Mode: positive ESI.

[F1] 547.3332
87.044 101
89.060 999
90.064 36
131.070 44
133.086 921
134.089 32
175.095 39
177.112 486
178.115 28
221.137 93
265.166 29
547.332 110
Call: [M+H]+ of C24H50O13, probably dodecaethylene glycol, OCCOCCOCCOCCOCCOCCOCCOCCOCCOCCOCCOCCO. Class: Organooxygen compounds. Confidence 0.71. Retention time: 157 s.
Possible structures for C24H50O13 [M+H]+ (probability): dodecaethylene glycol, OCCOCCOCCOCCOCCOCCOCCOCCOCCOCCOCCOCCO: 0.71; other: 0.29
Peak assignments: 547.332 precursor; 177.112 C8H17O4+; 133.086 C6H13O3+; 131.070 C6H11O3+; 89.060 C4H9O2+; 87.044 C4H7O2+

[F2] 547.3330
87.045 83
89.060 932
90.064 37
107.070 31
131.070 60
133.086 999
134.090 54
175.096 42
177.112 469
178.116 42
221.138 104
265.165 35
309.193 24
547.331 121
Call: [M+H]+ of C24H50O13, probably dodecaethylene glycol, OCCOCCOCCOCCOCCOCCOCCOCCOCCOCCOCCOCCO. Class: Organooxygen compounds. Confidence 0.71. Retention time: 156 s.
Possible structures for C24H50O13 [M+H]+ (probability): dodecaethylene glycol, OCCOCCOCCOCCOCCOCCOCCOCCOCCOCCOCCOCCO: 0.71; other: 0.29
Peak assignments: 547.331 precursor; 221.138 C10H21O5+; 177.112 C8H17O4+; 175.096 C8H15O4+; 133.086 C6H13O3+; 131.070 C6H11O3+; 89.060 C4H9O2+; 87.045 C4H7O2+

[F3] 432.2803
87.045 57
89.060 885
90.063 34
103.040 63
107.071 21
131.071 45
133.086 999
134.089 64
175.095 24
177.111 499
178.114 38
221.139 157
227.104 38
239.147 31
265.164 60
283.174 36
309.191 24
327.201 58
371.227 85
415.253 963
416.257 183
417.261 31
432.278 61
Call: [M+NH4]+ of C18H38O10, probably Nonaethylene glycol, OCCOCCOCCOCCOCCOCCOCCOCCOCCO. Class: Organooxygen compounds. Confidence 0.86. Retention time: 149 s.
Possible structures for C18H38O10 [M+NH4]+ (probability): Nonaethylene glycol, OCCOCCOCCOCCOCCOCCOCCOCCOCCO: 0.86; other: 0.14
Peak assignments: 432.278 precursor; 415.253 C18H39O10+; 371.227 C16H35O9+; 327.201 C14H31O8+; 221.139 C10H21O5+; 177.111 C8H17O4+; 133.086 C6H13O3+; 131.071 C6H11O3+; 103.040 C4H7O3+; 89.060 C4H9O2+; 87.045 C4H7O2+

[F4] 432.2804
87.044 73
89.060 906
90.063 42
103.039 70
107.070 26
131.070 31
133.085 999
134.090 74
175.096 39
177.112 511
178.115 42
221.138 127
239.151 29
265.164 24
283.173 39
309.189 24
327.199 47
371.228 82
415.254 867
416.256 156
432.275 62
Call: [M+NH4]+ of C18H38O10, probably Nonaethylene glycol, OCCOCCOCCOCCOCCOCCOCCOCCOCCO. Class: Organooxygen compounds. Confidence 0.86. Retention time: 150 s.
Possible structures for C18H38O10 [M+NH4]+ (probability): Nonaethylene glycol, OCCOCCOCCOCCOCCOCCOCCOCCOCCO: 0.86; other: 0.14
Peak assignments: 432.275 precursor; 415.254 C18H39O10+; 371.228 C16H35O9+; 221.138 C10H21O5+; 177.112 C8H17O4+; 133.085 C6H13O3+; 103.039 C4H7O3+; 89.060 C4H9O2+; 87.044 C4H7O2+

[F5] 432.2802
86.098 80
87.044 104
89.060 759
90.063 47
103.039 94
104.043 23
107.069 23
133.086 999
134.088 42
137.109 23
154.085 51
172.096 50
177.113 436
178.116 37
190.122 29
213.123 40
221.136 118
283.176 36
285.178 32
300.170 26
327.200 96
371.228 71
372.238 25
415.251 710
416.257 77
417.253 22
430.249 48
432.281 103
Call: [M+NH4]+ of C18H38O10, probably Nonaethylene glycol, OCCOCCOCCOCCOCCOCCOCCOCCOCCO. Class: Organooxygen compounds. Confidence 0.84. Retention time: 151 s.
Possible structures for C18H38O10 [M+NH4]+ (probability): Nonaethylene glycol, OCCOCCOCCOCCOCCOCCOCCOCCOCCO: 0.84; other: 0.16
Peak assignments: 432.281 precursor; 371.228 C16H35O9+; 327.200 C14H31O8+; 177.113 C8H17O4+; 172.096 C8H14NO3+; 133.086 C6H13O3+; 103.039 C4H7O3+; 89.060 C4H9O2+; 87.044 C4H7O2+

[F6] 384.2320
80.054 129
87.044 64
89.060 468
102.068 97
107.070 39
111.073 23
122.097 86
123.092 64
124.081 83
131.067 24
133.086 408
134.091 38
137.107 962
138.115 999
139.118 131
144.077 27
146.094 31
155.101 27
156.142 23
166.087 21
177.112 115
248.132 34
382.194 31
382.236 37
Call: Low-mass fragments fit 137.107 C8H13N2+, 133.086 C6H13O3+, 123.092 C7H11N2+, 89.060 C4H9O2+, 87.044 C4H7O2+. Formula: undetermined. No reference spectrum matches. Retention time: 164 s.

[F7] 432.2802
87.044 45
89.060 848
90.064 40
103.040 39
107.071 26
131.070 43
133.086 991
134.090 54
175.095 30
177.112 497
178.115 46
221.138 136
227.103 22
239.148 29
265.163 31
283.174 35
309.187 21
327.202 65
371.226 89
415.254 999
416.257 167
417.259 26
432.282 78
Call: [M+NH4]+ of C18H38O10, probably Nonaethylene glycol, OCCOCCOCCOCCOCCOCCOCCOCCOCCO. Class: Organooxygen compounds. Confidence 0.86. Retention time: 148 s.
Possible structures for C18H38O10 [M+NH4]+ (probability): Nonaethylene glycol, OCCOCCOCCOCCOCCOCCOCCOCCOCCO: 0.86; other: 0.14
Peak assignments: 432.282 precursor; 415.254 C18H39O10+; 327.202 C14H31O8+; 221.138 C10H21O5+; 177.112 C8H17O4+; 133.086 C6H13O3+; 131.070 C6H11O3+; 89.060 C4H9O2+; 87.044 C4H7O2+

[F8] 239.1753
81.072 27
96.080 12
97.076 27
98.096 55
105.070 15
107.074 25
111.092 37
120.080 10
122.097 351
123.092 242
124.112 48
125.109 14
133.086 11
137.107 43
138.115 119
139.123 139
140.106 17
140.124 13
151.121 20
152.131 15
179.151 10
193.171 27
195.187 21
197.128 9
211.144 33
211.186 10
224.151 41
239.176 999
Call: Ion C13H23N2O2+, likely [M+H]+ of C13H22N2O2; structure open. Class: Carboxylic acids and derivatives. Confidence 0.89. Retention time: 161 s.
Peak assignments: 239.176 precursor; 211.144 C11H19N2O2+; 193.171 C12H21N2+; 139.123 C8H15N2+; 137.107 C8H13N2+; 124.112 C8H14N+; 123.092 C7H11N2+; 122.097 C8H12N+; 111.092 C6H11N2+; 105.070 C8H9+; 98.096 C6H12N+; 97.076 C5H9N2+

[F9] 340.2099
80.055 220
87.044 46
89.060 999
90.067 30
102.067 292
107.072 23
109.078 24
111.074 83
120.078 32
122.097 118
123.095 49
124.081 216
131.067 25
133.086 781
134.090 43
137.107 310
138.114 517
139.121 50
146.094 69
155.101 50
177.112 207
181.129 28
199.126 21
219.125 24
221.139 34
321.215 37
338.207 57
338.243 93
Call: Low-mass fragments fit 137.107 C8H13N2+, 133.086 C6H13O3+, 122.097 C8H12N+, 89.060 C4H9O2+. Formula: undetermined. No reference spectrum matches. Retention time: 161 s.

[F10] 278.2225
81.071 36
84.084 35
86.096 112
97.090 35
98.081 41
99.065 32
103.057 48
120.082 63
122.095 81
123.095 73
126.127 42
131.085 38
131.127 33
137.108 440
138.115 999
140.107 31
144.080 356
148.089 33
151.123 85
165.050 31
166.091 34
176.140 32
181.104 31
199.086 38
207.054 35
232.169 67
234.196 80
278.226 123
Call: Low-mass fragments fit 151.123 C9H15N2+, 137.108 C8H13N2+, 86.096 C5H12N+. Formula: undetermined. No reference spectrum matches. Retention time: 164 s.

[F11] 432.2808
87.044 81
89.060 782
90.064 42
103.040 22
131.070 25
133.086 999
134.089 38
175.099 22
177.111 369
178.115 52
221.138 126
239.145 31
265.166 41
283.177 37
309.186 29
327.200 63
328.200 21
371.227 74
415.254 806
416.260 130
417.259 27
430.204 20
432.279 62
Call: [M+NH4]+ of C18H38O10, probably Nonaethylene glycol, OCCOCCOCCOCCOCCOCCOCCOCCOCCO. Class: Organooxygen compounds. Confidence 0.86. Retention time: 144 s.
Possible structures for C18H38O10 [M+NH4]+ (probability): Nonaethylene glycol, OCCOCCOCCOCCOCCOCCOCCOCCOCCO: 0.86; other: 0.14
Peak assignments: 432.279 precursor; 415.254 C18H39O10+; 371.227 C16H35O9+; 327.200 C14H31O8+; 221.138 C10H21O5+; 177.111 C8H17O4+; 133.086 C6H13O3+; 89.060 C4H9O2+; 87.044 C4H7O2+

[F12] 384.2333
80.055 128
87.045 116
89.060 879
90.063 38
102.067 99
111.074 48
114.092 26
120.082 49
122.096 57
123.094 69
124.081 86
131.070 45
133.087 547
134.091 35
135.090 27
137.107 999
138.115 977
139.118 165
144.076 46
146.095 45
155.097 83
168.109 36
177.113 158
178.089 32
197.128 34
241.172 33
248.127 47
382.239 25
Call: Low-mass fragments fit 137.107 C8H13N2+, 133.087 C6H13O3+, 122.096 C8H12N+, 89.060 C4H9O2+, 87.045 C4H7O2+. Formula: undetermined. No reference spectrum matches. Retention time: 163 s.

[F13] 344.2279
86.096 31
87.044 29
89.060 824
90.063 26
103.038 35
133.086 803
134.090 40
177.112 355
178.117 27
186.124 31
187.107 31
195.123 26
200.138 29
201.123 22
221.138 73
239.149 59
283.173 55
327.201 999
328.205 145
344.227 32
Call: Tentatively heptaethylene glycol, OCCOCCOCCOCCOCCOCCOCCO (C14H30O8, [M+NH4]+). Class: Organooxygen compounds. Confidence 0.53. Retention time: 142 s.
Possible structures for C14H30O8 [M+NH4]+ (probability): heptaethylene glycol, OCCOCCOCCOCCOCCOCCOCCO: 0.53; other: 0.47
Peak assignments: 344.227 precursor; 327.201 C14H31O8+; 239.149 C10H23O6+; 177.112 C8H17O4+; 133.086 C6H13O3+; 89.060 C4H9O2+

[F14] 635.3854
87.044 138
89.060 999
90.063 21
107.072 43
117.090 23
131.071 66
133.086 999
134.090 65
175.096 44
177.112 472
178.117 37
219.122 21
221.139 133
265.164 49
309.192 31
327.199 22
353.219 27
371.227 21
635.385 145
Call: [M+H]+ of C28H58O15, probably HO-PEG14-OH, OCCOCCOCCOCCOCCOCCOCCOCCOCCOCCOCCOCCOCCOCCO. Class: Organooxygen compounds. Confidence 0.81. Retention time: 159 s.
Possible structures for C28H58O15 [M+H]+ (probability): HO-PEG14-OH, OCCOCCOCCOCCOCCOCCOCCOCCOCCOCCOCCOCCOCCOCCO: 0.81; other: 0.19
Peak assignments: 635.385 precursor; 265.164 C12H25O6+; 221.139 C10H21O5+; 177.112 C8H17O4+; 175.096 C8H15O4+; 133.086 C6H13O3+; 131.071 C6H11O3+; 89.060 C4H9O2+; 87.044 C4H7O2+

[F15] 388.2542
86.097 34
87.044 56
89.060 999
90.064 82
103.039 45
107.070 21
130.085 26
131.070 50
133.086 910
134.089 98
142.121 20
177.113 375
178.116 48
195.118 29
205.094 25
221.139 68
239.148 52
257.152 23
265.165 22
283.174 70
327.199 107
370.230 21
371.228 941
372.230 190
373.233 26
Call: [M+NH4]+ of C16H34O9, probably Octaethylene glycol, OCCOCCOCCOCCOCCOCCOCCOCCO. Class: Organooxygen compounds. Confidence 0.89. Retention time: 148 s.
Possible structures for C16H34O9 [M+NH4]+ (probability): Octaethylene glycol, OCCOCCOCCOCCOCCOCCOCCOCCO: 0.89; other: 0.11
Peak assignments: 371.228 C16H35O9+; 283.174 C12H27O7+; 239.148 C10H23O6+; 177.113 C8H17O4+; 133.086 C6H13O3+; 131.070 C6H11O3+; 103.039 C4H7O3+; 89.060 C4H9O2+; 87.044 C4H7O2+

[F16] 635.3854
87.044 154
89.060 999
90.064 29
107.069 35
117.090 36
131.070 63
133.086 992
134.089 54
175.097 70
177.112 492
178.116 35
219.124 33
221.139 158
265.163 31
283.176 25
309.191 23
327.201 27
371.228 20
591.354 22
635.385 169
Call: [M+H]+ of C28H58O15, probably HO-PEG14-OH, OCCOCCOCCOCCOCCOCCOCCOCCOCCOCCOCCOCCOCCOCCO. Class: Organooxygen compounds. Confidence 0.81. Retention time: 159 s.
Possible structures for C28H58O15 [M+H]+ (probability): HO-PEG14-OH, OCCOCCOCCOCCOCCOCCOCCOCCOCCOCCOCCOCCOCCOCCO: 0.81; other: 0.19
Peak assignments: 635.385 precursor; 221.139 C10H21O5+; 177.112 C8H17O4+; 175.097 C8H15O4+; 133.086 C6H13O3+; 131.070 C6H11O3+; 89.060 C4H9O2+; 87.044 C4H7O2+

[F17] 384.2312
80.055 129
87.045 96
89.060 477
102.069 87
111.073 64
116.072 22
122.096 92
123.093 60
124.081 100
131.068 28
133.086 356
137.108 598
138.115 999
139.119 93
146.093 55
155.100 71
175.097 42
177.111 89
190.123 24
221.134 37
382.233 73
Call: Low-mass fragments fit 137.108 C8H13N2+, 122.096 C8H12N+, 89.060 C4H9O2+, 87.045 C4H7O2+. Formula: undetermined. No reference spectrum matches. Retention time: 164 s.

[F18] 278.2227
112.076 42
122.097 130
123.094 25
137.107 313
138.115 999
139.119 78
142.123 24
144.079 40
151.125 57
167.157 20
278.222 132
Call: Tentative formulas, best first: C16H28N3O+ 0.70. Top candidate: [M+H]+ of C16H27N3O. Under C16H28N3O+: fragments: 137.107 C8H13N2+, 122.097 C8H12N+, 112.076 C6H10NO+. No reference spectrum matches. Retention time: 162 s.

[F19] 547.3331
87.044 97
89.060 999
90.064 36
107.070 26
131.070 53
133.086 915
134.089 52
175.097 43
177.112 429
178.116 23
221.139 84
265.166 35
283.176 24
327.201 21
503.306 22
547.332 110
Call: [M+H]+ of C24H50O13, probably dodecaethylene glycol, OCCOCCOCCOCCOCCOCCOCCOCCOCCOCCOCCOCCO. Class: Organooxygen compounds. Confidence 0.71. Retention time: 155 s.
Possible structures for C24H50O13 [M+H]+ (probability): dodecaethylene glycol, OCCOCCOCCOCCOCCOCCOCCOCCOCCOCCOCCOCCO: 0.71; other: 0.29
Peak assignments: 547.332 precursor; 221.139 C10H21O5+; 177.112 C8H17O4+; 175.097 C8H15O4+; 133.086 C6H13O3+; 131.070 C6H11O3+; 89.060 C4H9O2+; 87.044 C4H7O2+

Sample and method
Organism or sample type: Homo sapiens
MS platform: maXis
Method: maXis QTOF LC-MS
Data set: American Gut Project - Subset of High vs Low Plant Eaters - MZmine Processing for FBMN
